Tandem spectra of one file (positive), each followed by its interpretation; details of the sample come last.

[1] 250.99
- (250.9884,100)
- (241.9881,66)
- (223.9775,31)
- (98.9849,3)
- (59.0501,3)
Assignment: Likely inorganic or metal-containing ion. Retention time: 11.0 min.

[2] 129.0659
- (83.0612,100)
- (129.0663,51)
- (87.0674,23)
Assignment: Small ions: 83.0612 C4H7N2+. Retention time: 11.0 min.

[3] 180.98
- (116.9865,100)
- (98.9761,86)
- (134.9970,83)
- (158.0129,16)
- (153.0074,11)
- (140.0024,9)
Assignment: Reads as calcium adduct ion (CaC4H3N3O3+). Retention time: 10.9 min.

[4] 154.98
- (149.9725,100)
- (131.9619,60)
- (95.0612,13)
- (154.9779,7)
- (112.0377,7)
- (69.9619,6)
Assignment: Likely inorganic or metal-containing ion. Retention time: 10.9 min.

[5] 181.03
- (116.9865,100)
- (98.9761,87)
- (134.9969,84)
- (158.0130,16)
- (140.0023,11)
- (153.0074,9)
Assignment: Reads as calcium adduct ion (CaC9H10Na+). Retention time: 11.0 min.

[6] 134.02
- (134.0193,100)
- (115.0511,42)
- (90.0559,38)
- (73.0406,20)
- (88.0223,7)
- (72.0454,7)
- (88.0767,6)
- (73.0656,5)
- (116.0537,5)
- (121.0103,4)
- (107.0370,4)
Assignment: No confident match or formula. Retention time: 11.0 min.

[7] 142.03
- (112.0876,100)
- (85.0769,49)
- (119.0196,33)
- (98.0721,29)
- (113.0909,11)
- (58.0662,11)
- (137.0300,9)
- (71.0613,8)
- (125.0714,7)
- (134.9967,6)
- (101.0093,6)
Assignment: Unknown. Retention time: 10.9 min.

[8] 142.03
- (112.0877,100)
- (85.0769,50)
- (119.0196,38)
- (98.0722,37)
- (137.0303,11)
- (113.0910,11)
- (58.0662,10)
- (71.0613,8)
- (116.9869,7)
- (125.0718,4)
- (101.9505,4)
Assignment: Unknown. Retention time: 11.2 min.

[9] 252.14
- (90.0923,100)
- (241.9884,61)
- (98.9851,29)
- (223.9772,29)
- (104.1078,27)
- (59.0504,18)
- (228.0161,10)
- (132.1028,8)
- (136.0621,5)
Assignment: Small ions: 132.1028 C6H14NO2+, 104.1078 C5H14NO+, 90.0923 C4H12NO+. Possible markers: 104.1078 (choline). Retention time: 11.1 min.

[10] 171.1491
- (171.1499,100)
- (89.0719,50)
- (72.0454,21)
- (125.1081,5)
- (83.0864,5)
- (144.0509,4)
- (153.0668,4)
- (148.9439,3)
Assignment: Small ions: 125.1081 C7H13N2+, 89.0719 C3H9N2O+, 83.0864 C6H11+, 72.0454 C3H6NO+. Retention time: 11.1 min.

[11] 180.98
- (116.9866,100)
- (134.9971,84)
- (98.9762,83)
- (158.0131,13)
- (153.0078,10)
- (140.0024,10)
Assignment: Reads as calcium adduct ion (CaC4H3N3O3+). Retention time: 11.2 min.

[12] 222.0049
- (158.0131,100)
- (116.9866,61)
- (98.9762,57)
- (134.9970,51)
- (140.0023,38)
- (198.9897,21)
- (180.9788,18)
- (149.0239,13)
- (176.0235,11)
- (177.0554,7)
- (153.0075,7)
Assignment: Reads as calcium adduct ion (CaC6H9NO4Na+). Retention time: 11.2 min.

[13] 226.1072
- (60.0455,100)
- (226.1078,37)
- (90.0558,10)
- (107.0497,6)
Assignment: Small ions: 107.0497 C7H7O+, 90.0558 C3H8NO2+. Retention time: 11.0 min.

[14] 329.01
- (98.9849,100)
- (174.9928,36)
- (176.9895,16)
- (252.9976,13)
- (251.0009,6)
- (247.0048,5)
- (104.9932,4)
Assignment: Not annotated. Retention time: 10.9 min.

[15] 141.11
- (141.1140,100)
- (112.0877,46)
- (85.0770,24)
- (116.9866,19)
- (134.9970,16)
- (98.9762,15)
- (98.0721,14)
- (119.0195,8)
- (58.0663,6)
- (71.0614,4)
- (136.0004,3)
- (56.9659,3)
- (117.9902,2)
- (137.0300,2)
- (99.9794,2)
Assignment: Not annotated. Retention time: 11.2 min.

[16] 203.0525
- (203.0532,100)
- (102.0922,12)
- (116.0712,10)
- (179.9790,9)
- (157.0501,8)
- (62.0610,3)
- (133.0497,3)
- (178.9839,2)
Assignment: Unassigned. Retention time: 10.9 min.

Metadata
Organism: Avena barbata
Instrument: Q Exactive
Preparation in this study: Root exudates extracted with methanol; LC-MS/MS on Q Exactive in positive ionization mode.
Extract: methanol
Setting: hydroponic culture
Method: positive mode, MS/MS, Q Exactive
Material: root exudate
Time: 3 weeks
Dataset: Avena barbata exudates at different growth stages
